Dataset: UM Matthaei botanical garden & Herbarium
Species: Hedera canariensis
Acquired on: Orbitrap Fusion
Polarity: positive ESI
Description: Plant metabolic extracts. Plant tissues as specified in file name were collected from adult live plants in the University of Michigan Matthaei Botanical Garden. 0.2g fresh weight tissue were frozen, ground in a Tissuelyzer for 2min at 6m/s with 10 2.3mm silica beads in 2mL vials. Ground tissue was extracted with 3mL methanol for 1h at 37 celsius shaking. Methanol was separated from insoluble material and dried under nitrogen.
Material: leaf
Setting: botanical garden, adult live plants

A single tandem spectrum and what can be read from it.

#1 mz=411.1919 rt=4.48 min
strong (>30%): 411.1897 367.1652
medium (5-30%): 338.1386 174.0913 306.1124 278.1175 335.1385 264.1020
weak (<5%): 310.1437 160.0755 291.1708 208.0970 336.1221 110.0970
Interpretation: Ion C23H27N2O5+, likely [M+H]+ of C23H26N2O5; structure open. Estimated probability 0.81.
Possible structures for C23H26N2O5 [M+H]+ (probability): COC(=O)C12CC3CC4C(C)OCN(CCc5c1n(c1cc(OC)ccc51)C3=O)C42 0.15; none of these 0.85
Annotated peaks: 160.0755 = C10H10NO+; 174.0913 = C11H12NO+; 208.0970 = C11H14NO3+; 264.1020 = C17H14NO2+; 278.1175 = C18H16NO2+; 291.1708 = C16H23N2O3+; 306.1124 = C19H16NO3+; 310.1437 = C19H20NO3+; 335.1385 = C20H19N2O3+; 338.1386 = C20H20NO4+; 367.1652 = C21H23N2O4+; 411.1897 = C23H27N2O5+ precursor
